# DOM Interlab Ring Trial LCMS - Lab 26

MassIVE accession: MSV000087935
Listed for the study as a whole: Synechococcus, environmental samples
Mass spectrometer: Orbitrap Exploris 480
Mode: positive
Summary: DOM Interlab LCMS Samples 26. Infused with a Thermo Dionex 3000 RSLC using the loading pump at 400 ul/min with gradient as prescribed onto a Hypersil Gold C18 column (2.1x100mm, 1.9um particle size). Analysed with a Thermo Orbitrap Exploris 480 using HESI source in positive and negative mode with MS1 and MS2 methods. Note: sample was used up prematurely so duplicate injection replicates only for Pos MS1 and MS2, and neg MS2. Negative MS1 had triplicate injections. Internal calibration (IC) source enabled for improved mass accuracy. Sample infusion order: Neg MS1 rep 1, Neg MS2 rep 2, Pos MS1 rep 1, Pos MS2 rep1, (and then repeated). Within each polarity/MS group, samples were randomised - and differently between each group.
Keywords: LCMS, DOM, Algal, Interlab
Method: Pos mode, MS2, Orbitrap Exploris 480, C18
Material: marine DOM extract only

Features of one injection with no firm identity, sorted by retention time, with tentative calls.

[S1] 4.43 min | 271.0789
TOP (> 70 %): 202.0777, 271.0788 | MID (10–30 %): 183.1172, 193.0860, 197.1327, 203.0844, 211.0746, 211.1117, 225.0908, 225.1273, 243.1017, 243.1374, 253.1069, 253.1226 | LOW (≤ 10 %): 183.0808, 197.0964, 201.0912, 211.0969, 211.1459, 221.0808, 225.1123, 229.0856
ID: Probably not a sample metabolite as such: calcium adduct ion, CaC10H19N2O2S+.

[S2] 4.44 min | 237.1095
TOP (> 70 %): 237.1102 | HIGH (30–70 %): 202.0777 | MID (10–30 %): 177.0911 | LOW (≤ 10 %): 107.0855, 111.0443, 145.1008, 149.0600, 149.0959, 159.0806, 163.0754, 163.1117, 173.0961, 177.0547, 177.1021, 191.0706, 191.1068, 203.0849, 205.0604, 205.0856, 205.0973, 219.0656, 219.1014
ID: By mass alone: 111.0443 C6H7O2+, 107.0855 C8H11+.

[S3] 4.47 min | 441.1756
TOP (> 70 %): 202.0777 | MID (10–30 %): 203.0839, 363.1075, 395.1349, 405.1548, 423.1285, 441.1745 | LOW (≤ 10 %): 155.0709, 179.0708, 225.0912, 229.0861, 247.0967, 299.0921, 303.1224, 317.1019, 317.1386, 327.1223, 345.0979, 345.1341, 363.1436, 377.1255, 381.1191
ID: Best ion formula, uncertain: C21H29O10+.
Peaks:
  155.0709 C8H11O3+
  179.0708 C10H11O3+
  225.0912 C15H13O2+
  229.0861 C14H13O3+
  247.0967 C14H15O4+ loss of C7H14O6
  303.1224 C17H19O5+ loss of C4H10O5
  317.1386 C18H21O5+ loss of C3H8O5
  327.1223 C19H19O5+ loss of C2H10O5
  345.0979 C18H17O7+ loss of C3H12O3
  345.1341 C19H21O6+ loss of C2H8O4
  363.1075 C18H19O8+ loss of C3H10O2
  363.1436 C19H23O7+ loss of C2H6O3
  381.1191 C18H21O9+ loss of C3H8O
  405.1548 C21H25O8+ loss of 2 H2O
  441.1745 C21H29O10+ precursor

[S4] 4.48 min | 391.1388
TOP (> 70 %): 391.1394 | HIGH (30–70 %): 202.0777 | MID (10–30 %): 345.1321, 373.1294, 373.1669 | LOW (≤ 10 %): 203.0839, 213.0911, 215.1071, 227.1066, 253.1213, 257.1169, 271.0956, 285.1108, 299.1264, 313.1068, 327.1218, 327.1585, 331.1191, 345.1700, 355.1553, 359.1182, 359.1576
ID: The ion is C20H23O8+.

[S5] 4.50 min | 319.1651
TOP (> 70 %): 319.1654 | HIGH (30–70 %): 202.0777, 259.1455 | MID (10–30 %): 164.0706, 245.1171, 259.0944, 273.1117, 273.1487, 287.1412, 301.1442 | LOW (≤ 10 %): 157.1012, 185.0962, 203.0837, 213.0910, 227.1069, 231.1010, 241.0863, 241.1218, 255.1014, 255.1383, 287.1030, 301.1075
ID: By mass alone: 157.1012 C12H13+.

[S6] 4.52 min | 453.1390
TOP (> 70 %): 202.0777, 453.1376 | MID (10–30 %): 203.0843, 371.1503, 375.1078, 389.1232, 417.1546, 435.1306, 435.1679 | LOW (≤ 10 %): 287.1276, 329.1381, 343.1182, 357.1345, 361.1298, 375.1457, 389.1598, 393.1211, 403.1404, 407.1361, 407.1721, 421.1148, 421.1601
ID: Best ion formula, uncertain: C21H25O11+.

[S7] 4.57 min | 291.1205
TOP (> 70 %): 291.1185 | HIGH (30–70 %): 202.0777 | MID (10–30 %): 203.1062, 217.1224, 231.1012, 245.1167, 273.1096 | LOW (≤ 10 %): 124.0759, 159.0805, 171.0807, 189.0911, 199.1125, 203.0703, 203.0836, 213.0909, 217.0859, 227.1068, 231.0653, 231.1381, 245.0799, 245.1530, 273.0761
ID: Precursor loses H2O to 273.1096. By mass alone: 124.0759 C7H10NO+.

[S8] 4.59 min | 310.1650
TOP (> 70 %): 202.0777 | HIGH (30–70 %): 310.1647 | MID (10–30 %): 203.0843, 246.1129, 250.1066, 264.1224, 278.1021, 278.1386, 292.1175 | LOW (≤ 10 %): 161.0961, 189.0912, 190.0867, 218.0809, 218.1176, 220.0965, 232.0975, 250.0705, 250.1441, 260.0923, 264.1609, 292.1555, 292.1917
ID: The ion is C16H24NO5+. This ion alone may not settle the call.

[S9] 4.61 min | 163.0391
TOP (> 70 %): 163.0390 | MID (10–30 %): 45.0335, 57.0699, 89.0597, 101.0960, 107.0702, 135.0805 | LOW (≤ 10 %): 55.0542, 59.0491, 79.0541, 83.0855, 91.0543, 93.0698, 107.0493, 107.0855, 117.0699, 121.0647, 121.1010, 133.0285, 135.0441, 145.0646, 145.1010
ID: Best ion formula, uncertain: C9H7O3+.

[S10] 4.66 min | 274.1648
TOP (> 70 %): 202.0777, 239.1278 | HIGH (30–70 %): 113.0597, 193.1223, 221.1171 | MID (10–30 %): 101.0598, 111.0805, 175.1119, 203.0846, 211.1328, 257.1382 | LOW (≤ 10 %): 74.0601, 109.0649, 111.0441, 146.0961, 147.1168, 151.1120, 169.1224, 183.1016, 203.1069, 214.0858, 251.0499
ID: Ion C13H24NO5+, likely [M+NH4]+ of C13H20O5; structure open.
Peaks:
  101.0598 C5H9O2+ loss of C8H15NO3
  109.0649 C7H9O+ loss of C6H15NO4
  111.0441 C6H7O2+ loss of C7H17NO3
  111.0805 C7H11O+ loss of C6H13NO4
  113.0597 C6H9O2+ loss of C7H15NO3
  147.1168 C11H15+ loss of C2H9NO5
  151.1120 C10H15O+ loss of C3H9NO4
  169.1224 C10H17O2+ loss of C3H7NO3
  175.1119 C12H15O+ loss of CH9NO4
  183.1016 C10H15O3+ loss of C3H9NO2
  193.1223 C12H17O2+ loss of CH7NO3
  203.1069 C13H15O2+ loss of H9NO3
  211.1328 C12H19O3+ loss of CH5NO2
  221.1171 C13H17O3+ loss of 2 H2O + NH3
  239.1278 C13H19O4+ loss of H2O + NH3
  257.1382 C13H21O5+ loss of NH3

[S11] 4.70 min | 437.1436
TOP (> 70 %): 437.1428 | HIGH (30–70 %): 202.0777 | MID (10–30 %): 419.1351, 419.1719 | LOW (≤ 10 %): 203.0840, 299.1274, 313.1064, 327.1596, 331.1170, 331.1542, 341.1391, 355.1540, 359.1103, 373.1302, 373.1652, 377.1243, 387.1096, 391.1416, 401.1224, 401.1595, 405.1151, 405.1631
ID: Best ion formula, uncertain: C21H25O10+.
Peaks:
  299.1274 C18H19O4+ loss of C3H6O6
  313.1064 C18H17O5+ loss of C3H8O5
  331.1170 C18H19O6+ loss of C3H6O4
  331.1542 C19H23O5+ loss of C2H2O5
  341.1391 C20H21O5+ loss of CH4O5
  401.1224 C21H21O8+ loss of 2 H2O
  437.1428 C21H25O10+ precursor

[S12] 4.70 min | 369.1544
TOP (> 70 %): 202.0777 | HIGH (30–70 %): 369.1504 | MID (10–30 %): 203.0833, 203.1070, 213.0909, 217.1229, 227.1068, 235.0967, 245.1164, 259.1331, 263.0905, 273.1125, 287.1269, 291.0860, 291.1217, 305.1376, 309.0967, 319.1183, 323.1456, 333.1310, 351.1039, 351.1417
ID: Ion C18H25O8+, likely [M+H]+ of C18H24O8; structure open.
Peaks:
  203.1070 C13H15O2+ loss of C5H10O6
  217.1229 C14H17O2+ loss of C4H8O6
  227.1068 C15H15O2+ loss of C3H10O6
  235.0967 C13H15O4+ loss of C5H10O4
  245.1164 C15H17O3+ loss of C3H8O5
  259.1331 C16H19O3+ loss of C2H6O5
  263.0905 C14H15O5+ loss of C4H10O3
  273.1125 C16H17O4+ loss of C2H8O4
  287.1269 C17H19O4+ loss of CH6O4
  291.0860 C15H15O6+ loss of C3H10O2
  305.1376 C17H21O5+ loss of CH2O2 + H2O
  309.0967 C15H17O7+ loss of C3H8O
  319.1183 C17H19O6+ loss of CH6O2
  369.1504 C18H25O8+ precursor

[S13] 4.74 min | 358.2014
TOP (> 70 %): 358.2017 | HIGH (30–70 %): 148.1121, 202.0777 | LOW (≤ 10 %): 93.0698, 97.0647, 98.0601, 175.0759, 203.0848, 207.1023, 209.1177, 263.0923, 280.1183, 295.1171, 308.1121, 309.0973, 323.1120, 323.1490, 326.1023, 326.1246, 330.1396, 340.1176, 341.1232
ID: By mass alone: 148.1121 C10H14N+. Tentative formulas, best first: C21H28NO4+, score 0.13.

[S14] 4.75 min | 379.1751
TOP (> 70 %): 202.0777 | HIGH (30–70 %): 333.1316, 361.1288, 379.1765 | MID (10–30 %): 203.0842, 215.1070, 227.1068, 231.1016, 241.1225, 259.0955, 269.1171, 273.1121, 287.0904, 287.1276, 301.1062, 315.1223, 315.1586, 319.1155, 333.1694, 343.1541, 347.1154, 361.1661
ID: Ion C20H27O7+, likely [M+H]+ of C20H26O7; structure open.
Peaks:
  215.1070 C14H15O2+ loss of C6H12O5
  227.1068 C15H15O2+ loss of C5H12O5
  231.1016 C14H15O3+ loss of C6H12O4
  241.1225 C16H17O2+ loss of C4H10O5
  259.0955 C15H15O4+ loss of C5H12O3
  269.1171 C17H17O3+ loss of C3H10O4
  273.1121 C16H17O4+ loss of C4H10O3
  287.1276 C17H19O4+ loss of C3H8O3
  301.1062 C17H17O5+ loss of C3H10O2
  315.1223 C18H19O5+ loss of C2H8O2
  315.1586 C19H23O4+ loss of CH2O2 + H2O
  333.1694 C19H25O5+ loss of CH2O2
  343.1541 C20H23O5+ loss of 2 H2O
  379.1765 C20H27O7+ precursor

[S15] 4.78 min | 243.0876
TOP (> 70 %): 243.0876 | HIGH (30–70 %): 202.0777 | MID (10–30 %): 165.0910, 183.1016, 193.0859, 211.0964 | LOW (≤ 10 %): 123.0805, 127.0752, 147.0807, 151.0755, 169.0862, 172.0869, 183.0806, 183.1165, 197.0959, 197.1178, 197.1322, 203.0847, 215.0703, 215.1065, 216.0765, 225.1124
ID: Precursor loses HCN to 216.0765, C2H2O3 to 169.0862. By mass alone: 172.0869 C10H10N3+, 169.0862 C9H13O3+, 165.0910 C10H13O2+, 151.0755 C9H11O2+, 127.0752 C7H11O2+, 123.0805 C8H11O+.

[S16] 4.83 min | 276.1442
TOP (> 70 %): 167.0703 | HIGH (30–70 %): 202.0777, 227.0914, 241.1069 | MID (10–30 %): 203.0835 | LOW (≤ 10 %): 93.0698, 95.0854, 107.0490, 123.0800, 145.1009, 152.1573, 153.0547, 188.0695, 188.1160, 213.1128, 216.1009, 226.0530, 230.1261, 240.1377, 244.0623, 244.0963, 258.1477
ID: Best ion formula, uncertain: C12H22NO6+.
Peaks:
  167.0703 C9H11O3+ loss of C3H11NO3
  227.0914 C11H15O5+ loss of CH7NO
  241.1069 C12H17O5+ loss of H2O + NH3

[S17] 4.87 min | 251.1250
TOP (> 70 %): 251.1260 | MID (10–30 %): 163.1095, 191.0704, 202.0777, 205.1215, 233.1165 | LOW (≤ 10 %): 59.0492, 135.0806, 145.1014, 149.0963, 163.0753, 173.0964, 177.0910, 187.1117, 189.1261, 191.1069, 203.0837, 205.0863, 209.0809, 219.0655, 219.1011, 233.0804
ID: By mass alone: 59.0492 C3H7O+.

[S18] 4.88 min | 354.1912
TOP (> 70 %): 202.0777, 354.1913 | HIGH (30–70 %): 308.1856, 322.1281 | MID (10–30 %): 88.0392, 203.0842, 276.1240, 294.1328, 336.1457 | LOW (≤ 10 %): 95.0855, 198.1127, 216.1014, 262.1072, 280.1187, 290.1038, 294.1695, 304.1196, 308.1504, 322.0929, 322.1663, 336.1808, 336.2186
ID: The ion is C18H28NO6+. This scan alone may not settle the call.

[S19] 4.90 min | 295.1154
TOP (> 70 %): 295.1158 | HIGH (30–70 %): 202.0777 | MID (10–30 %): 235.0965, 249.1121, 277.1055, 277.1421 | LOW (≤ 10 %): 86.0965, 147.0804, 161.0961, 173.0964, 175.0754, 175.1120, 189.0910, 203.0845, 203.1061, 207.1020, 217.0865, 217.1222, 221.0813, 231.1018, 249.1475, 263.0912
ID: Precursor loses H2O to 277.1055. By mass alone: 86.0965 C5H12N+.

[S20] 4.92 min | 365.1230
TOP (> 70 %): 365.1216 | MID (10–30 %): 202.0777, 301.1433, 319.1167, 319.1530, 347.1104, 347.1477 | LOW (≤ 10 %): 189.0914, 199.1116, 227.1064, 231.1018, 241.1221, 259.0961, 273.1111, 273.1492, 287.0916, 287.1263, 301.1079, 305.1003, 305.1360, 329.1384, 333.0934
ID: Best ion formula, uncertain: C18H21O8+.
Peaks:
  189.0914 C12H13O2+ loss of C6H8O6
  199.1116 C14H15O+ loss of C4H6O7
  227.1064 C15H15O2+ loss of C3H6O6
  231.1018 C14H15O3+ loss of C4H6O5
  241.1221 C16H17O2+ loss of C2H4O6
  259.0961 C15H15O4+ loss of C3H6O4
  287.0916 C16H15O5+ loss of C2H6O3
  301.1079 C17H17O5+ loss of CH2O2 + H2O
  319.1167 C17H19O6+ loss of CH2O2
  365.1216 C18H21O8+ precursor

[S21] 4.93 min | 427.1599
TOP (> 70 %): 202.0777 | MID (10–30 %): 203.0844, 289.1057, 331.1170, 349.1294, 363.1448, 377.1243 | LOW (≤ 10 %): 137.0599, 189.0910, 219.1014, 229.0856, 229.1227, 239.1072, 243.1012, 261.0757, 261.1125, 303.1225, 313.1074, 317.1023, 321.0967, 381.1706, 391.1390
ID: Best ion formula, uncertain: C20H27O10+.
Peaks:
  137.0599 C8H9O2+
  189.0910 C12H13O2+
  219.1014 C13H15O3+
  229.0856 C14H13O3+ loss of C6H14O7
  229.1227 C15H17O2+ loss of C5H10O8
  243.1012 C15H15O3+ loss of C5H12O7
  261.0757 C14H13O5+ loss of C6H14O5
  261.1125 C15H17O4+ loss of C5H10O6
  303.1225 C17H19O5+ loss of C3H8O5
  313.1074 C18H17O5+ loss of C2H10O5
  317.1023 C17H17O6+ loss of C3H10O4
  321.0967 C16H17O7+ loss of C4H10O3
  331.1170 C18H19O6+ loss of C2H8O4
  363.1448 C19H23O7+ loss of CH2O2 + H2O
  391.1390 C20H23O8+ loss of 2 H2O

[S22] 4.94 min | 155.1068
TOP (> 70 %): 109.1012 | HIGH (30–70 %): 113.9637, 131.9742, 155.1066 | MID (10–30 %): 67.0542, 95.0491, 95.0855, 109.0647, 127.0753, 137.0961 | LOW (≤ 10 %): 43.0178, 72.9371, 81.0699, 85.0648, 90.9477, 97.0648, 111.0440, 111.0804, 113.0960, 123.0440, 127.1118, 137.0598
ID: Ion C9H15O2+, likely [M+H]+ of C9H14O2; structure open.
Candidates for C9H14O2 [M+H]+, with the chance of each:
  4-Oxo-2-nonenal, CCCCCC(=O)C=CC=O (6%)
  5-pentyl-3H-furan-2-one, CCCCCC1=CCC(=O)O1 (6%)
  2-propan-2-ylcyclohexane-1,4-dione, CC(C)C1CC(=O)CCC1=O (3%)
  none of these (85%)
Peaks:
  43.0178 C2H3O+ loss of C7H12O
  67.0542 C5H7+ loss of C4H8O2
  81.0699 C6H9+ loss of C3H6O2
  85.0648 C5H9O+ loss of C4H6O
  95.0491 C6H7O+ loss of C3H8O
  95.0855 C7H11+ loss of C2H4O2
  97.0648 C6H9O+ loss of C3H6O
  109.0647 C7H9O+ loss of C2H6O
  109.1012 C8H13+ loss of CH2O2
  113.0960 C7H13O+ loss of C2H2O
  127.0753 C7H11O2+ loss of C2H4
  137.0961 C9H13O+ loss of H2O
  155.1066 C9H15O2+ precursor
